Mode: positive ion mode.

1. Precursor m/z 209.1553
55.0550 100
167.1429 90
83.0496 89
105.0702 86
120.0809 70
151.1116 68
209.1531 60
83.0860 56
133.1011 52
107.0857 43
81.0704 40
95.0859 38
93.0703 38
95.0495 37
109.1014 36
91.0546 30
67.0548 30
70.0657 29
Fragments with one fitting formula: 133.1011 C10H13+, 109.1014 C8H13+, 107.0857 C8H11+, 105.0702 C8H9+, 95.0859 C7H11+, 93.0703 C7H9+, 91.0546 C7H7+, 83.0860 C6H11+, 83.0496 C5H7O+, 81.0704 C6H9+, 67.0548 C5H7+, 55.0550 C4H7+. Possible markers: 91.0546 (benzyl or tropylium). No formula scored well. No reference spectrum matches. RT = 143 s

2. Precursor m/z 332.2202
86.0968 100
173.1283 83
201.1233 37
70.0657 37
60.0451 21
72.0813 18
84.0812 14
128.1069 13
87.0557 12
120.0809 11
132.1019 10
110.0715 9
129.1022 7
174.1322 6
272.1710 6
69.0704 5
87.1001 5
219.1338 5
Likely formula C15H29N3O5 ([M+H]+, ion C15H30N3O5+). RT = 138 s.
Peak formulas, by exact mass: m/z 219.1338 C9H19N2O4+ | m/z 201.1233 C9H17N2O3+ | m/z 173.1283 C8H17N2O2+ | m/z 132.1019 C6H14NO2+ | m/z 129.1022 C6H13N2O+ | m/z 128.1069 C7H14NO+ | m/z 120.0809 C8H10N+ | m/z 110.0715 C5H8N3+ | m/z 87.0557 C3H7N2O+ | m/z 86.0968 C5H12N+ | m/z 84.0812 C5H10N+ | m/z 72.0813 C4H10N+ | m/z 70.0657 C4H8N+ | m/z 69.0704 C5H9+ | m/z 60.0451 C2H6NO+
Ranked candidates for C15H29N3O5 [M+H]+: 6% Ser-Ile-Ile, CCC(C)C(NC(=O)C(NC(=O)C(N)CO)C(C)CC)C(=O)O | 5% Ser-Leu-Leu, CC(C)CC(NC(=O)C(CC(C)C)NC(=O)C(N)CO)C(=O)O | 4% Ser-Leu-Ile, CCC(C)C(NC(=O)C(CC(C)C)NC(=O)C(N)CO)C(=O)O | 85% something else

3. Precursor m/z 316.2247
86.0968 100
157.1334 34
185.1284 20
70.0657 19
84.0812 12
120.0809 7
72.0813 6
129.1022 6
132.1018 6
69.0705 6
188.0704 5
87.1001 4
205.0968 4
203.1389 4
Tentatively Ala-Leu-Ile, CCC(C)C(NC(=O)C(CC(C)C)NC(=O)C(C)N)C(=O)O or a related isomer (C15H29N3O4, [M+H]+). RT = 138 s.
Peak formulas, by exact mass: m/z 185.1284 C9H17N2O2+ | m/z 157.1334 C8H17N2O+ | m/z 132.1018 C6H14NO2+ | m/z 129.1022 C6H13N2O+ | m/z 120.0809 C8H10N+ | m/z 86.0968 C5H12N+ | m/z 84.0812 C5H10N+ | m/z 72.0813 C4H10N+ | m/z 70.0657 C4H8N+ | m/z 69.0705 C5H9+

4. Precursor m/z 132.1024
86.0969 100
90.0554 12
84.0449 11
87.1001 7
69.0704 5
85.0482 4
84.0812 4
Tentatively Leucine, CC(C)CC(N)C(=O)O or a related isomer (C6H13NO2, [M+H]+). RT = 118 s.
Peak formulas, by exact mass: m/z 90.0554 C3H8NO2+ | m/z 86.0969 C5H12N+ | m/z 84.0449 C4H6NO+ | m/z 69.0704 C5H9+
Ranked candidates for C6H13NO2 [M+H]+: 65% Leucine, CC(C)CC(N)C(=O)O | 5% Isoleucine, CCC(C)C(N)C(=O)O | 30% something else

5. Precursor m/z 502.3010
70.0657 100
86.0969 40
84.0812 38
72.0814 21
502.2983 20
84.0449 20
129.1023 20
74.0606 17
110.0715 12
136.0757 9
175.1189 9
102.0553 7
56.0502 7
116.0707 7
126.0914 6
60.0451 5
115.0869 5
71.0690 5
Fragments with one fitting formula: 116.0707 C5H10NO2+, 102.0553 C4H8NO2+, 86.0969 C5H12N+, 84.0812 C5H10N+, 84.0449 C4H6NO+, 74.0606 C3H8NO+, 72.0814 C4H10N+, 70.0657 C4H8N+, 60.0451 C2H6NO+, 56.0502 C3H6N+. Possible markers: 86.0969 (leucine or isoleucine immonium), 84.0812 (lysine or pipecolate immonium), 84.0449 (glutamate or glutamine fragment). No formula scored well. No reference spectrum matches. RT = 129 s

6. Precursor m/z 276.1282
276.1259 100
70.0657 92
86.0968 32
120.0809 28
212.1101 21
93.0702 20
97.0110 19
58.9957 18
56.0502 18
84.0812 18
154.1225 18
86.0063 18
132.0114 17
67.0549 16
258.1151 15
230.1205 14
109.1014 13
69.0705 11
Ion formula probably C12H22NO4S+. RT = 138 s.
Peak formulas, by exact mass: m/z 276.1259 C12H22NO4S+ precursor | m/z 258.1151 C12H20NO3S+ | m/z 230.1205 C11H20NO2S+ | m/z 212.1101 C11H18NOS+ | m/z 154.1225 C9H16NO+ | m/z 132.0114 C4H6NO2S+ | m/z 120.0809 C8H10N+ | m/z 109.1014 C8H13+ | m/z 97.0110 C5H5S+ | m/z 93.0702 C7H9+ | m/z 86.0968 C5H12N+ | m/z 86.0063 C3H4NS+ | m/z 84.0812 C5H10N+ | m/z 70.0657 C4H8N+ | m/z 69.0705 C5H9+ | m/z 67.0549 C5H7+ | m/z 58.9957 C2H3S+ | m/z 56.0502 C3H6N+

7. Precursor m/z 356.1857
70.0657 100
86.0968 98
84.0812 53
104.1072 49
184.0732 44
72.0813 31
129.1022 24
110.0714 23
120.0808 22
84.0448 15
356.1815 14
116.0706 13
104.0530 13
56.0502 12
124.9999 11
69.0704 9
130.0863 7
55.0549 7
Ion formula probably C14H31NO7P+. A better scan would help confirm this. RT = 140 s.
Peak formulas, by exact mass: m/z 356.1815 C14H31NO7P+ precursor | m/z 184.0732 C5H15NO4P+ | m/z 130.0863 C6H12NO2+ | m/z 124.9999 C2H6O4P+ | m/z 120.0808 C8H10N+ | m/z 116.0706 C5H10NO2+ | m/z 104.1072 C5H14NO+ | m/z 86.0968 C5H12N+ | m/z 84.0812 C5H10N+ | m/z 84.0448 C4H6NO+ | m/z 72.0813 C4H10N+ | m/z 70.0657 C4H8N+ | m/z 69.0704 C5H9+ | m/z 56.0502 C3H6N+ | m/z 55.0549 C4H7+

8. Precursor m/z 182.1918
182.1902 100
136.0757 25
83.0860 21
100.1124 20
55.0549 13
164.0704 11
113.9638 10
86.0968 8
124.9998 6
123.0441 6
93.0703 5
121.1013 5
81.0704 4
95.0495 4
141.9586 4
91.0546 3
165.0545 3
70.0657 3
Ion formula probably C12H24N+. RT = 142 s

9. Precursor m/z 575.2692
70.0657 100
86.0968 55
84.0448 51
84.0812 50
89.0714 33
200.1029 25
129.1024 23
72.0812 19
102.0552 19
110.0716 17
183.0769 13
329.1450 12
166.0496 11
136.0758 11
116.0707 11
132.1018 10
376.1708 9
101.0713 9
Ion formula probably C23H39N6O11+. A better scan would help confirm this. RT = 116 s.
Peak formulas, by exact mass: m/z 200.1029 C8H14N3O3+ | m/z 183.0769 C8H11N2O3+ | m/z 166.0496 C8H8NO3+ | m/z 136.0758 C8H10NO+ | m/z 132.1018 C6H14NO2+ | m/z 129.1024 C6H13N2O+ | m/z 116.0707 C5H10NO2+ | m/z 110.0716 C5H8N3+ | m/z 102.0552 C4H8NO2+ | m/z 101.0713 C4H9N2O+ | m/z 89.0714 C3H9N2O+ | m/z 86.0968 C5H12N+ | m/z 84.0812 C5H10N+ | m/z 84.0448 C4H6NO+ | m/z 72.0812 C4H10N+ | m/z 70.0657 C4H8N+

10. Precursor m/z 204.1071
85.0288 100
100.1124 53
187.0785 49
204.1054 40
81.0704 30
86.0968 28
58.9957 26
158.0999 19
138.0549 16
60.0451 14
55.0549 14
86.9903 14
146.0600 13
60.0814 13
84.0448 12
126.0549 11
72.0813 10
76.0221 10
Ion formula probably C9H18NO2S+. RT = 142 s.
Peak formulas, by exact mass: m/z 204.1054 C9H18NO2S+ precursor | m/z 187.0785 C9H15O2S+ | m/z 158.0999 C8H16NS+ | m/z 126.0549 C6H8NO2+ | m/z 100.1124 C6H14N+ | m/z 86.9903 C3H3OS+ | m/z 86.0968 C5H12N+ | m/z 85.0288 C4H5O2+ | m/z 84.0448 C4H6NO+ | m/z 81.0704 C6H9+ | m/z 76.0221 C2H6NS+ | m/z 72.0813 C4H10N+ | m/z 60.0814 C3H10N+ | m/z 60.0451 C2H6NO+ | m/z 58.9957 C2H3S+ | m/z 55.0549 C4H7+

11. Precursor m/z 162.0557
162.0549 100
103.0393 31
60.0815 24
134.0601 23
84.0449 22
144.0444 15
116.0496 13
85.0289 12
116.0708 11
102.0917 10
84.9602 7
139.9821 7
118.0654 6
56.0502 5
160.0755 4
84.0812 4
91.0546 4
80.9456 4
Ion formula probably C9H8NO2+. RT = 120 s

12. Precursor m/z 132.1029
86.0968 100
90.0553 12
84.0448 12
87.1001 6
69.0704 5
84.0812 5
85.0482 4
Tentatively Leucine, CC(C)CC(N)C(=O)O or a related isomer (C6H13NO2, [M+H]+). RT = 139 s.
Peak formulas, by exact mass: m/z 90.0553 C3H8NO2+ | m/z 86.0968 C5H12N+ | m/z 84.0812 C5H10N+ | m/z 84.0448 C4H6NO+ | m/z 69.0704 C5H9+
Ranked candidates for C6H13NO2 [M+H]+: 65% Leucine, CC(C)CC(N)C(=O)O | 5% Isoleucine, CCC(C)C(N)C(=O)O | 30% something else

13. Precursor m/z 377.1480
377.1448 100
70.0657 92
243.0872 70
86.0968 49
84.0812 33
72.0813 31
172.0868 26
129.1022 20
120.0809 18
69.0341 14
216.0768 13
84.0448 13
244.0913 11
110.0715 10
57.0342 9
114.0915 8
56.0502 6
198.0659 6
Likely Riboflavin, Cc1cc2nc3c(=O)[nH]c(=O)nc-3n(CC(O)C(O)C(O)CO)c2cc1C (C17H20N4O6, [M+H]+). RT = 133 s.
Peak formulas, by exact mass: m/z 377.1448 C17H21N4O6+ precursor | m/z 216.0768 C11H10N3O2+ | m/z 198.0659 C11H8N3O+ | m/z 172.0868 C10H10N3+ | m/z 129.1022 C6H13N2O+ | m/z 120.0809 C8H10N+ | m/z 114.0915 C6H12NO+ | m/z 110.0715 C5H8N3+ | m/z 86.0968 C5H12N+ | m/z 84.0812 C5H10N+ | m/z 84.0448 C4H6NO+ | m/z 72.0813 C4H10N+ | m/z 70.0657 C4H8N+ | m/z 69.0341 C4H5O+ | m/z 57.0342 C3H5O+ | m/z 56.0502 C3H6N+
Ranked candidates for C17H20N4O6 [M+H]+: 88% Riboflavin, Cc1cc2nc3c(=O)[nH]c(=O)nc-3n(CC(O)C(O)C(O)CO)c2cc1C | 12% something else

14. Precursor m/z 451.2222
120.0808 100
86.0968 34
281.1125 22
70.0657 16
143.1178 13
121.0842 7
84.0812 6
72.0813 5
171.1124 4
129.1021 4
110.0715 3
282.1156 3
Ion formula probably C21H31N4O7+. A better scan would help confirm this. RT = 140 s.
Peak formulas, by exact mass: m/z 281.1125 C13H17N2O5+ | m/z 171.1124 C8H15N2O2+ | m/z 143.1178 C7H15N2O+ | m/z 120.0808 C8H10N+ | m/z 86.0968 C5H12N+ | m/z 84.0812 C5H10N+ | m/z 72.0813 C4H10N+ | m/z 70.0657 C4H8N+

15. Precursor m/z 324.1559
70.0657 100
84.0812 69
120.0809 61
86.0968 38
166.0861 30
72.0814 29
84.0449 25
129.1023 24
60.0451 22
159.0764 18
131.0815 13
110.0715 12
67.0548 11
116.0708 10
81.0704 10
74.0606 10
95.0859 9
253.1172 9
Likely formula C15H21N3O5 ([M+H]+, ion C15H22N3O5+). Likely class: Polypeptides. RT = 116 s.
Peak formulas, by exact mass: m/z 166.0861 C9H12NO2+ | m/z 159.0764 C6H11N2O3+ | m/z 131.0815 C5H11N2O2+ | m/z 129.1023 C6H13N2O+ | m/z 120.0809 C8H10N+ | m/z 116.0708 C5H10NO2+ | m/z 110.0715 C5H8N3+ | m/z 95.0859 C7H11+ | m/z 86.0968 C5H12N+ | m/z 84.0812 C5H10N+ | m/z 84.0449 C4H6NO+ | m/z 81.0704 C6H9+ | m/z 74.0606 C3H8NO+ | m/z 72.0814 C4H10N+ | m/z 70.0657 C4H8N+ | m/z 67.0548 C5H7+ | m/z 60.0451 C2H6NO+
Ranked candidates for C15H21N3O5 [M+H]+: 29% Ala-Ser-Phe, CC(N)C(=O)NC(CO)C(=O)NC(Cc1ccccc1)C(=O)O | 8% Ser-Ala-Phe, CC(NC(=O)C(N)CO)C(=O)NC(Cc1ccccc1)C(=O)O | 63% something else

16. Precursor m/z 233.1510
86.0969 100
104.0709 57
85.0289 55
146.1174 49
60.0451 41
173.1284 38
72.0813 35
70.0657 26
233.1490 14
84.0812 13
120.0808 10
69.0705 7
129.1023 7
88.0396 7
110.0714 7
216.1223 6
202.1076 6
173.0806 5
Likely formula C10H20N2O4 ([M+H]+, ion C10H21N2O4+). A better scan would help confirm this. RT = 130 s.
Peak formulas, by exact mass: m/z 233.1490 C10H21N2O4+ precursor | m/z 216.1223 C10H18NO4+ | m/z 202.1076 C9H16NO4+ | m/z 173.1284 C8H17N2O2+ | m/z 173.0806 C8H13O4+ | m/z 146.1174 C7H16NO2+ | m/z 129.1023 C6H13N2O+ | m/z 120.0808 C8H10N+ | m/z 104.0709 C4H10NO2+ | m/z 88.0396 C3H6NO2+ | m/z 86.0969 C5H12N+ | m/z 85.0289 C4H5O2+ | m/z 84.0812 C5H10N+ | m/z 72.0813 C4H10N+ | m/z 70.0657 C4H8N+ | m/z 69.0705 C5H9+ | m/z 60.0451 C2H6NO+

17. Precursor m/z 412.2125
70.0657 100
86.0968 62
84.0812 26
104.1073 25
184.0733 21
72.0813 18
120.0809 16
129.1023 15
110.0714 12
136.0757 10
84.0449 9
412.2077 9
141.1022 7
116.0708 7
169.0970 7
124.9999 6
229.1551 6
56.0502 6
Ion formula probably C17H35NO8P+. RT = 139 s.
Peak formulas, by exact mass: m/z 412.2077 C17H35NO8P+ precursor | m/z 184.0733 C5H15NO4P+ | m/z 136.0757 C8H10NO+ | m/z 124.9999 C2H6O4P+ | m/z 120.0809 C8H10N+ | m/z 116.0708 C5H10NO2+ | m/z 104.1073 C5H14NO+ | m/z 86.0968 C5H12N+ | m/z 84.0812 C5H10N+ | m/z 84.0449 C4H6NO+ | m/z 72.0813 C4H10N+ | m/z 70.0657 C4H8N+ | m/z 56.0502 C3H6N+

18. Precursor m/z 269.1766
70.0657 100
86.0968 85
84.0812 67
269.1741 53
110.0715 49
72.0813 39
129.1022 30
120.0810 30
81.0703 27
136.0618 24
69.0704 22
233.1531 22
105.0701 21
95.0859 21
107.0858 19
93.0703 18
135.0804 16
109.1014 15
Fragments with one fitting formula: 120.0810 C8H10N+, 109.1014 C8H13+, 107.0858 C8H11+, 105.0701 C8H9+, 95.0859 C7H11+, 93.0703 C7H9+, 86.0968 C5H12N+, 84.0812 C5H10N+, 81.0703 C6H9+, 72.0813 C4H10N+, 70.0657 C4H8N+, 69.0704 C5H9+. Possible markers: 120.0810 (phenylalanine immonium), 86.0968 (leucine or isoleucine immonium), 84.0812 (lysine or pipecolate immonium). Ranked ion formulas (unconfirmed): C16H21N4+ (79% of fragment height). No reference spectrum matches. RT = 136 s

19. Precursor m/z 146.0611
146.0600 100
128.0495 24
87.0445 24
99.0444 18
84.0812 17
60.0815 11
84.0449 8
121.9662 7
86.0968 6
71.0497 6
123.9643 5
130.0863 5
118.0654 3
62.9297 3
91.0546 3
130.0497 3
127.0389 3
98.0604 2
Ion formula probably C9H8NO+. RT = 136 s

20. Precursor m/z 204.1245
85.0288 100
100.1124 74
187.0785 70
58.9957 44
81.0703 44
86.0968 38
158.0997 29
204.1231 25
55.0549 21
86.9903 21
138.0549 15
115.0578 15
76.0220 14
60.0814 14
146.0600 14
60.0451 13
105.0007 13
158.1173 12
Ion formula probably C9H18NO4+. RT = 141 s.
Peak formulas, by exact mass: m/z 204.1231 C9H18NO4+ precursor | m/z 158.1173 C8H16NO2+ | m/z 138.0549 C7H8NO2+ | m/z 100.1124 C6H14N+ | m/z 86.0968 C5H12N+ | m/z 85.0288 C4H5O2+ | m/z 81.0703 C6H9+ | m/z 60.0814 C3H10N+ | m/z 60.0451 C2H6NO+ | m/z 55.0549 C4H7+

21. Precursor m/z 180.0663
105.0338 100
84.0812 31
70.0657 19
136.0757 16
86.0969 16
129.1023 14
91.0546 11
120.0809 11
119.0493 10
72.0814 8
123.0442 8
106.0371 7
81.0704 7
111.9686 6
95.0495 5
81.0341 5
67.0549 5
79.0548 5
Likely formula C9H9NO3 ([M+H]+, ion C9H10NO3+). RT = 120 s.
Peak formulas, by exact mass: m/z 136.0757 C8H10NO+ | m/z 123.0442 C7H7O2+ | m/z 119.0493 C8H7O+ | m/z 105.0338 C7H5O+ | m/z 95.0495 C6H7O+ | m/z 91.0546 C7H7+ | m/z 81.0704 C6H9+ | m/z 81.0341 C5H5O+ | m/z 79.0548 C6H7+ | m/z 67.0549 C5H7+
Ranked candidates for C9H9NO3 [M+H]+: 48% Hippuric acid, O=C(O)CNC(=O)c1ccccc1 | 52% something else

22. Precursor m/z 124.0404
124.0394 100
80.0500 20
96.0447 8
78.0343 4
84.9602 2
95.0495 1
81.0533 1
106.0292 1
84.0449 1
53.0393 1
Tentatively nicotinic acid, O=C(O)c1cccnc1 or a related isomer (C6H5NO2, [M+H]+). Likely class: Pyridines and derivatives. RT = 135 s.
Peak formulas, by exact mass: m/z 124.0394 C6H6NO2+ precursor | m/z 106.0292 C6H4NO+ | m/z 96.0447 C5H6NO+ | m/z 80.0500 C5H6N+ | m/z 78.0343 C5H4N+
Ranked candidates for C6H5NO2 [M+H]+: 45% nicotinic acid, O=C(O)c1cccnc1 | 55% something else

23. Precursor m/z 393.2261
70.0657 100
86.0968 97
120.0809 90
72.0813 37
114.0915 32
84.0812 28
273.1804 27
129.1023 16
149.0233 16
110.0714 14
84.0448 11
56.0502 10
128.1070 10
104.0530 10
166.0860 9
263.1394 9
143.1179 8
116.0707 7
Fragments with one fitting formula: 120.0809 C8H10N+, 116.0707 C5H10NO2+, 86.0968 C5H12N+, 84.0812 C5H10N+, 84.0448 C4H6NO+, 72.0813 C4H10N+, 70.0657 C4H8N+, 56.0502 C3H6N+. Possible markers: 120.0809 (phenylalanine immonium), 86.0968 (leucine or isoleucine immonium), 84.0812 (lysine or pipecolate immonium). No formula scored well. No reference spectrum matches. RT = 140 s

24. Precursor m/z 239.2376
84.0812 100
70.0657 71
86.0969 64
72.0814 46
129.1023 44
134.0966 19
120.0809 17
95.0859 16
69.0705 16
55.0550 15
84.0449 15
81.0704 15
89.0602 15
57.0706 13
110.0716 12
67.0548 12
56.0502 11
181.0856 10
Fragments with one fitting formula: 95.0859 C7H11+, 81.0704 C6H9+, 69.0705 C5H9+, 67.0548 C5H7+, 57.0706 C4H9+, 55.0550 C4H7+. No formula scored well. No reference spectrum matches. RT = 118 s

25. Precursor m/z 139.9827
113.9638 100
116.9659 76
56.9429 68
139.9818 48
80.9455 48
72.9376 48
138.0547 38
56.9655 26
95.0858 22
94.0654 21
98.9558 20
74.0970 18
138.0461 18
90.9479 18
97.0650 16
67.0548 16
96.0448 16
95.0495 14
Likely inorganic or metal-containing ion. A better scan would help confirm this. RT = 118 s

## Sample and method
Sample origin: Mus musculus
MS platform: Q Exactive Plus
Intestine segment position: A
Treatment: carnitine
Health: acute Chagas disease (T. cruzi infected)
Time: 10 days of treatment
Material: large intestine tissue
Dataset: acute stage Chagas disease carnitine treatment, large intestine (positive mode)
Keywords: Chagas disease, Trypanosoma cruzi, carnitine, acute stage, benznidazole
